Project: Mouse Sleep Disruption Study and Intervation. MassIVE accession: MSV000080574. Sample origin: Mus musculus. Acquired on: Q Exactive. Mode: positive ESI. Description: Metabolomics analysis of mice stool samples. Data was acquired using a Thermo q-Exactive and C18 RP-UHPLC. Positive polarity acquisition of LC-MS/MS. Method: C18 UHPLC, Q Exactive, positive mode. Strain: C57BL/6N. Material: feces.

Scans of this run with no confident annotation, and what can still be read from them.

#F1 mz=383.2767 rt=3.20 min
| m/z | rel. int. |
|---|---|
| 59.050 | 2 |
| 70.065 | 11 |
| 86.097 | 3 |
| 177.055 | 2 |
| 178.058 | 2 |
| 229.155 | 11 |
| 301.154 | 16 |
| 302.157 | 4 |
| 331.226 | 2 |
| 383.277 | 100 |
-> By mass alone: 86.097 C5H12N+, 70.065 C4H8N+, 59.050 C3H7O+. Often a marker: 86.097 (leucine or isoleucine immonium), 70.065 (proline immonium); isomers are possible. No confident formula. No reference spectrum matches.

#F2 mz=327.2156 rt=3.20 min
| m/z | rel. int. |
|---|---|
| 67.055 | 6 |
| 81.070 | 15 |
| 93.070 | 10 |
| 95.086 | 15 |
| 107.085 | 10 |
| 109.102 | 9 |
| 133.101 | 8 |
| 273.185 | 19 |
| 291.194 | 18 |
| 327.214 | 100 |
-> Mass differences fit 2 H2O to 291.194, 3 H2O to 273.185. By mass alone: 133.101 C10H13+, 109.102 C8H13+, 107.085 C8H11+, 95.086 C7H11+, 93.070 C7H9+, 81.070 C6H9+, 67.055 C5H7+. No confident formula. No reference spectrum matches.

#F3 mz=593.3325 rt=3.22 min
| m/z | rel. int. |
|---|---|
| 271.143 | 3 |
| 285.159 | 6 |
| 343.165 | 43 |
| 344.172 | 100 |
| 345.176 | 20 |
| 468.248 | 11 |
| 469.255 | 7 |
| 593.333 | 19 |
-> Likely formula C33H44N4O6 ([M+H]+, ion C33H45N4O6+). Class: Tetrapyrroles and derivatives.
Ranked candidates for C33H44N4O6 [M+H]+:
- CCC1=C(C)C(Cc2[nH]c(C=C3N=C(CC4NC(=O)C(C)C4CC)C(C)=C3CCC(=O)O)c(CCC(=O)O)c2C)NC1=O (in silico) 0.16
- other 0.84
Assigned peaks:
- 593.333 C33H45N4O6+ precursor
- 468.248 C26H34N3O5+
- 344.172 C19H24N2O4+•
- 343.165 C19H23N2O4+
- 285.159 C17H21N2O2+

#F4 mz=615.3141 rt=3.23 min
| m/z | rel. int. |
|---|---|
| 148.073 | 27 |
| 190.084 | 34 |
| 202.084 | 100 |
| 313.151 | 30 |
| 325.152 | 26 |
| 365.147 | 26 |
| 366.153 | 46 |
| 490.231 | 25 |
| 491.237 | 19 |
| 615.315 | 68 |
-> Tentatively Urobilinogen, CCC1=C(C)C(Cc2[nH]c(Cc3[nH]c(CC4NC(=O)C(C)=C4CC)c(C)c3CCC(=O)O)c(CCC(=O)O)c2C)NC1=O (C33H44N4O6, [M+Na]+). Class: Tetrapyrroles and derivatives.
Ranked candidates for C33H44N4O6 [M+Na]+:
- Urobilinogen, CCC1=C(C)C(Cc2[nH]c(Cc3[nH]c(CC4NC(=O)C(C)=C4CC)c(C)c3CCC(=O)O)c(CCC(=O)O)c2C)NC1=O 0.64
- CCC1=C(C)C(Cc2[nH]c(Cc3[nH]c(CC4NC(=O)C(CC)=C4C)c(C)c3CCC(=O)O)c(CCC(=O)O)c2C)NC1=O 0.04
- other 0.32
Assigned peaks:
- 615.315 C33H44N4NaO6+ precursor
- 491.237 C28H36NaO6+
- 202.084 C10H13NNaO2+
- 190.084 C9H13NNaO2+
- 148.073 C7H11NNaO+

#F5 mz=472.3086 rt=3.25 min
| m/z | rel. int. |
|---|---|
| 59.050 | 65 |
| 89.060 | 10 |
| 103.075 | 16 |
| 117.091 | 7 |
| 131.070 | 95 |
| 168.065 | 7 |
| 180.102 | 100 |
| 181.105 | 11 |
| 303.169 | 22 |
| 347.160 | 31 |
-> Best ion formula, uncertain: C21H46NO10+. This scan alone may not settle the call.
Assigned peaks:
- 180.102 C10H14NO2+
- 168.065 C8H10NO3+
- 131.070 C6H11O3+
- 117.091 C6H13O2+
- 103.075 C5H11O2+
- 89.060 C4H9O2+
- 59.050 C3H7O+

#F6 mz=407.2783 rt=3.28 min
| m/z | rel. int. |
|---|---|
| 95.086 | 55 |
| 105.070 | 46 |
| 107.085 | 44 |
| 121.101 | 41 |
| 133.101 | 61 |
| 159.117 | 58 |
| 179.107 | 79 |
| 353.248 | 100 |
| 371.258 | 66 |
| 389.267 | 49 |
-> Mass differences fit H2O to 389.267, 2 H2O to 371.258, 3 H2O to 353.248. By mass alone: 159.117 C12H15+, 133.101 C10H13+, 121.101 C9H13+, 107.085 C8H11+, 105.070 C8H9+, 95.086 C7H11+. No confident formula. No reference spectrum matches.

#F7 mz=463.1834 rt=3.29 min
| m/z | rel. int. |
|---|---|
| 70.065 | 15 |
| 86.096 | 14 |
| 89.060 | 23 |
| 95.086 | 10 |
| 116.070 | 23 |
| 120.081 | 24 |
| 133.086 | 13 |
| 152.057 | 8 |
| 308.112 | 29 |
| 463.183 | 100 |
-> Tentatively Diferuloyl putrescine, COc1cc(C=CC(=O)NCCCCNC(=O)C=Cc2ccc(O)c(OC)c2)ccc1O (C24H28N2O6, [M+Na]+). This scan alone may not settle the call.
Ranked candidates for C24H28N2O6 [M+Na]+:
- Diferuloyl putrescine, COc1cc(C=CC(=O)NCCCCNC(=O)C=Cc2ccc(O)c(OC)c2)ccc1O 0.61
- COc1ccc(C=CC(=O)NCCCCNC(=O)C=Cc2ccc(OC)c(O)c2)cc1O 0.04
- other 0.35
Assigned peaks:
- 463.183 C24H28N2NaO6+ precursor
- 152.057 C7H8N2O2+•
- 120.081 C8H10N+
- 116.070 C5H10NO2+
- 95.086 C7H11+
- 86.096 C5H12N+
- 70.065 C4H8N+

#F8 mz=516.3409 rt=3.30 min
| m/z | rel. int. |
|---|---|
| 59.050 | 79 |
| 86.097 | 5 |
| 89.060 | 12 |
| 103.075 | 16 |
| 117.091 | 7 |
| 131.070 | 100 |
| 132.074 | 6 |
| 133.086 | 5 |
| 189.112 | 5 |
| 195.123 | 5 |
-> By mass alone: 89.060 C4H9O2+, 59.050 C3H7O+. Candidate ion formulas, none certain: C27H51NO6P+ 0.11; C25H52NNaO6P+ 0.09. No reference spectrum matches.

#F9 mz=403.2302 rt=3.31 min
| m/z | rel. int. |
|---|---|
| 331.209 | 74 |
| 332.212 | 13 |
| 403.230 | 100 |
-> Likely formula C18H36O8 ([M+Na]+, ion C18H36NaO8+).
Ranked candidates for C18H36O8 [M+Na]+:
- CC(O)COC(C)COC(C)COC(C)COC(C)COCCC(=O)O 0.30
- CCC(C)COCCOCCOCCOCCOCCOCCC(=O)O 0.12
- CC(O)COC(C)COC(C)COC(C)COC(C)COC(C)C(=O)O (in silico) 0.03
- other 0.55
Assigned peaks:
- 403.230 C18H36NaO8+ precursor
- 331.209 C15H32NaO6+ loss of C3H4O2

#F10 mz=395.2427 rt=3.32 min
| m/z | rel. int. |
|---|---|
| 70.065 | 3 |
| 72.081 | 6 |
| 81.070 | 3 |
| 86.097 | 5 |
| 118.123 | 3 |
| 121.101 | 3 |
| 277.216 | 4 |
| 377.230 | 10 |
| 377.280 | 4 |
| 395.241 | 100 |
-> By mass alone: 121.101 C9H13+, 118.123 C6H16NO+, 86.097 C5H12N+, 81.070 C6H9+, 72.081 C4H10N+, 70.065 C4H8N+. Often a marker: 86.097 (leucine or isoleucine immonium), 70.065 (proline immonium); isomers are possible. No confident formula. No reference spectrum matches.

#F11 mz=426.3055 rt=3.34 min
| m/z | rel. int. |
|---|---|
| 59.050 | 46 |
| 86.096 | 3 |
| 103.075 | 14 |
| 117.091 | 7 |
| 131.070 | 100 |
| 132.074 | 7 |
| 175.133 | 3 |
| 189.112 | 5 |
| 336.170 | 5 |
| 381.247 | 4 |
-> Likely formula C20H40O8 ([M+NH4]+, ion C20H44NO8+).
Assigned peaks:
- 189.112 C9H17O4+
- 131.070 C6H11O3+
- 117.091 C6H13O2+
- 103.075 C5H11O2+
- 59.050 C3H7O+

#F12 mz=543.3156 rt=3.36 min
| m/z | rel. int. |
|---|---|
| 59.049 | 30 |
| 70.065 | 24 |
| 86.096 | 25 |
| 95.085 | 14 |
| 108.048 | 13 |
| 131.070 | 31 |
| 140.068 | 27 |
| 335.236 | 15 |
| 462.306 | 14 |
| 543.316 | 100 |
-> By mass alone: 95.085 C7H11+, 86.096 C5H12N+, 70.065 C4H8N+, 59.049 C3H7O+. Often a marker: 86.096 (leucine or isoleucine immonium), 70.065 (proline immonium); isomers are possible. No confident formula. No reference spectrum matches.

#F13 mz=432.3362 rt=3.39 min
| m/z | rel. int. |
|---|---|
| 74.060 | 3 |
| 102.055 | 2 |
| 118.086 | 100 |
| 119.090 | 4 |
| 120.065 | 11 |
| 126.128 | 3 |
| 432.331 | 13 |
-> By mass alone: 120.065 C4H10NO3+, 118.086 C5H12NO2+. No confident formula. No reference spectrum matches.

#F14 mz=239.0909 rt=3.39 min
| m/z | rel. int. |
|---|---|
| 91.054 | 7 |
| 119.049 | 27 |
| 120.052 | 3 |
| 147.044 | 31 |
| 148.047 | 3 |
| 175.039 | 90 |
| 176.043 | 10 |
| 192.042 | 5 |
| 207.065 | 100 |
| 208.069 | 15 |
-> Likely Methyl sinapate, COC(=O)C=Cc1cc(OC)c(O)c(OC)c1 (C12H14O5, [M+H]+). Class: Cinnamic acids and derivatives.
Ranked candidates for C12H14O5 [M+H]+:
- Methyl sinapate, COC(=O)C=Cc1cc(OC)c(O)c(OC)c1 0.76
- methyl 5-hydroxy-4-methoxy-2-(1-methoxyethenyl)benzoate, C=C(OC)c1cc(OC)c(O)cc1C(=O)OC 0.07
- other 0.17
Assigned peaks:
- 207.065 C11H11O4+ loss of CH4O
- 175.039 C10H7O3+ loss of C2H8O2
- 147.044 C9H7O2+ coumaroyl acylium
- 119.049 C8H7O+
- 91.054 C7H7+ benzyl/tropylium

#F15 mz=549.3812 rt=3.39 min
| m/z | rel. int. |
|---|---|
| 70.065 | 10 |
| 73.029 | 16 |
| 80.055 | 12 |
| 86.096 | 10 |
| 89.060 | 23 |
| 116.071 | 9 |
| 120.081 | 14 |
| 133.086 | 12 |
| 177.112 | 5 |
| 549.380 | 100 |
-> By mass alone: 120.081 C8H10N+, 116.071 C5H10NO2+, 89.060 C4H9O2+, 86.096 C5H12N+, 73.029 C3H5O2+, 70.065 C4H8N+. Often a marker: 120.081 (phenylalanine immonium), 89.060 (polyethylene glycol unit), 86.096 (leucine or isoleucine immonium); isomers are possible. No confident formula. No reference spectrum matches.

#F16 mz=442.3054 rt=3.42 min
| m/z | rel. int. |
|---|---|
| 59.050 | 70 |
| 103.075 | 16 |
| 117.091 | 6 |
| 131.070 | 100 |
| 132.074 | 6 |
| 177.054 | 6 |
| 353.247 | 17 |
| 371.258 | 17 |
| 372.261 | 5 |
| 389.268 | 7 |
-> Candidate ion formulas, none certain: C26H40N3O3+ 0.76. The first would be C26H39N3O3 as [M+H]+. Assuming C26H40N3O3+: main product ions: 371.258 C24H35O3+, 353.247 C24H33O2+, 177.054 C10H9O3+, 131.070 C6H11O3+, 117.091 C6H13O2+, 103.075 C5H11O2+, 59.050 C3H7O+. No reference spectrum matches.

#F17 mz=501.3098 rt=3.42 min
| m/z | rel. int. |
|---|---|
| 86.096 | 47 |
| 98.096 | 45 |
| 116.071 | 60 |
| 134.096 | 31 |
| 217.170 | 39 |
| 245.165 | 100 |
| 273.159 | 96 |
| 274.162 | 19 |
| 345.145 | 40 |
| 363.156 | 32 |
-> By mass alone: 134.096 C9H12N+, 116.071 C5H10NO2+, 98.096 C6H12N+, 86.096 C5H12N+. Often a marker: 86.096 (leucine or isoleucine immonium); isomers are possible. No confident formula. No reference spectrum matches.

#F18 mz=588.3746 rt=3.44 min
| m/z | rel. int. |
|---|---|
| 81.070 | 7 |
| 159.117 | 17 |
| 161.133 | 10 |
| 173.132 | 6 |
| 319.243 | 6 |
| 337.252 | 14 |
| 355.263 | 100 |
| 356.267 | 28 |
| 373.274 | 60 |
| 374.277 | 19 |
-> Likely formula C30H50O10 ([M+NH4]+, ion C30H54NO10+). Much of the strong signal is not assigned to this ion.

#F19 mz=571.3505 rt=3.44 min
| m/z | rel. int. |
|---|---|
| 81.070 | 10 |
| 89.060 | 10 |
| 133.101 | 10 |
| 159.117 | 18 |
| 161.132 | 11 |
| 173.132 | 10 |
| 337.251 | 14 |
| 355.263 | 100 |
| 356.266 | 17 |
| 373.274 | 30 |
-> Likely formula C30H50O10 ([M+H]+, ion C30H51O10+). Much of the strong signal is not assigned to this ion.

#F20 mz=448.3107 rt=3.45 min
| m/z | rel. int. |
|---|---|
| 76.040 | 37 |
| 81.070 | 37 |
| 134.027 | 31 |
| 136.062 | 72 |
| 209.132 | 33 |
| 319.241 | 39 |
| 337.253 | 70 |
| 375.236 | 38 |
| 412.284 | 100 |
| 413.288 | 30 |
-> By mass alone: 81.070 C6H9+, 76.040 C2H6NO2+. No confident formula. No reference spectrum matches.

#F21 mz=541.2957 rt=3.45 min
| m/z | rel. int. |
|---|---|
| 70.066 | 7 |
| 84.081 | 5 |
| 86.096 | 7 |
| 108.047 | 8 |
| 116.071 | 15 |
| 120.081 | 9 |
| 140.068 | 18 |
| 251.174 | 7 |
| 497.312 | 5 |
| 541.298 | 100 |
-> By mass alone: 120.081 C8H10N+, 116.071 C5H10NO2+, 86.096 C5H12N+, 84.081 C5H10N+, 70.066 C4H8N+. Often a marker: 120.081 (phenylalanine immonium), 86.096 (leucine or isoleucine immonium), 84.081 (lysine or pipecolate immonium); isomers are possible. No confident formula. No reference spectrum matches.

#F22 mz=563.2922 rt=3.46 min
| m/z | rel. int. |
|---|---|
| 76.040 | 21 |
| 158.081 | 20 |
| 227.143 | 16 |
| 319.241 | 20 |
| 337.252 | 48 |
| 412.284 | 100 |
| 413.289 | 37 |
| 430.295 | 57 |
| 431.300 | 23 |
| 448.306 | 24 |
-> By mass alone: 76.040 C2H6NO2+. No confident formula. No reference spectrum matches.

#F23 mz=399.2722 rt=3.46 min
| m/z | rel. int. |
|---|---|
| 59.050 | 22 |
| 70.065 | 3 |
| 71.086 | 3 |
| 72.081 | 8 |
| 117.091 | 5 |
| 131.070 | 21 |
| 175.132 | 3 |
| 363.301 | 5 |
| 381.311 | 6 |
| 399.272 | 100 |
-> By mass alone: 72.081 C4H10N+, 71.086 C5H11+, 70.065 C4H8N+, 59.050 C3H7O+. No confident formula. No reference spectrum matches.

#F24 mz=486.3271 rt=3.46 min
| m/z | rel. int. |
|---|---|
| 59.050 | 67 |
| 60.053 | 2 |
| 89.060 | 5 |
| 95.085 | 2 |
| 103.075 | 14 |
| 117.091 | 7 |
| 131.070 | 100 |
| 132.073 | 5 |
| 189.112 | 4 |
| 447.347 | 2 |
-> By mass alone: 89.060 C4H9O2+, 59.050 C3H7O+. Candidate ion formulas, none certain: C22H48NO10+ 0.29. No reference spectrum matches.

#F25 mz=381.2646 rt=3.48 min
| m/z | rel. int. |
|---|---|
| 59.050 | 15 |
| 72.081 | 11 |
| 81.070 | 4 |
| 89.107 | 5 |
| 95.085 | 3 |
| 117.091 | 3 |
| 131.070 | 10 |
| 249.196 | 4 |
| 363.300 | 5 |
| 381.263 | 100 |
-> Best ion formula, uncertain: C22H37O5+. This scan alone may not settle the call.
Assigned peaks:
- 381.263 C22H37O5+ precursor
- 131.070 C6H11O3+
- 117.091 C6H13O2+
- 95.085 C7H11+
- 81.070 C6H9+
- 59.050 C3H7O+

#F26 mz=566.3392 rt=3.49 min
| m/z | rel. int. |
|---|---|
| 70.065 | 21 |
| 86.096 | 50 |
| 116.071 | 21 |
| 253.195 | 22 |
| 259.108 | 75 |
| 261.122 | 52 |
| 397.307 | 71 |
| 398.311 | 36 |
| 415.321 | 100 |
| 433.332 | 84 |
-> Best ion formula, uncertain: C27H52NO9S+. Class: Steroids and steroid derivatives.
Assigned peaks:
- 433.332 C24H49O4S+
- 415.321 C24H47O3S+
- 398.311 C23H44NO2S+
- 253.195 C19H25+

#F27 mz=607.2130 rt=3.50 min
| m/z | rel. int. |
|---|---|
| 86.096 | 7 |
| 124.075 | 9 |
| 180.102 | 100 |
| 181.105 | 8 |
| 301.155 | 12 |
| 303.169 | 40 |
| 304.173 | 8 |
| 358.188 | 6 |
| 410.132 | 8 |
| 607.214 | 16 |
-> Best ion formula, uncertain: C31H36NaO11+. This scan alone may not settle the call. Much of the strong signal is not assigned to this ion.

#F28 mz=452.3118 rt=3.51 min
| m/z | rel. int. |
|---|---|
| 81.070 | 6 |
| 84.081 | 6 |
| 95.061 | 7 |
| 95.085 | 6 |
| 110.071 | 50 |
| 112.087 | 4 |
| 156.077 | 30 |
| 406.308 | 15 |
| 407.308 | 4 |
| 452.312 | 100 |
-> Likely formula C24H41N3O5 ([M+H]+, ion C24H42N3O5+). Class: Carboxylic acids and derivatives.
Ranked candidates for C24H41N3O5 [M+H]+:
- O=C(O)CCCCCCCCCCCCCCCCC(=O)NC(Cc1cnc[nH]1)C(=O)O (in silico) 0.12
- O=C(CCCCCCCC1OC1CCCCCCCCO)NC(Cc1cnc[nH]1)C(=O)O (in silico) 0.04
- other 0.84
Assigned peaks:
- 452.312 C24H42N3O5+ precursor
- 406.308 C23H40N3O3+ loss of CH2O2
- 156.077 C6H10N3O2+
- 112.087 C5H10N3+
- 110.071 C5H8N3+
- 95.085 C7H11+
- 95.061 C5H7N2+
- 84.081 C5H10N+
- 81.070 C6H9+

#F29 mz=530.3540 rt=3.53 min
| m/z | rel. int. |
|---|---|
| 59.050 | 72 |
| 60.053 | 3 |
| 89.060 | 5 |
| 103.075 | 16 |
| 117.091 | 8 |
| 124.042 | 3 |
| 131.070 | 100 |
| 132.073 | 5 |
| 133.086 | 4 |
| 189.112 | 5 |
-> Best ion formula, uncertain: C24H52NO11+.
Assigned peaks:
- 189.112 C9H17O4+
- 133.086 C6H13O3+
- 131.070 C6H11O3+
- 117.091 C6H13O2+
- 103.075 C5H11O2+
- 89.060 C4H9O2+
- 59.050 C3H7O+

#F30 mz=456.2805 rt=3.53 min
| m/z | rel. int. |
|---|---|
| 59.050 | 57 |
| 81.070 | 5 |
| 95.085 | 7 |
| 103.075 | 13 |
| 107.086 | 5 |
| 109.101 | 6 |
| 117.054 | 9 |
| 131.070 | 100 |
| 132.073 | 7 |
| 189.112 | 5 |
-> Best ion formula, uncertain: C21H38N5O6+. The call may need more than this one scan.
Assigned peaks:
- 189.112 C9H17O4+
- 131.070 C6H11O3+
- 117.054 C5H9O3+
- 109.101 C8H13+
- 107.086 C8H11+
- 103.075 C5H11O2+
- 95.085 C7H11+
- 81.070 C6H9+
- 59.050 C3H7O+
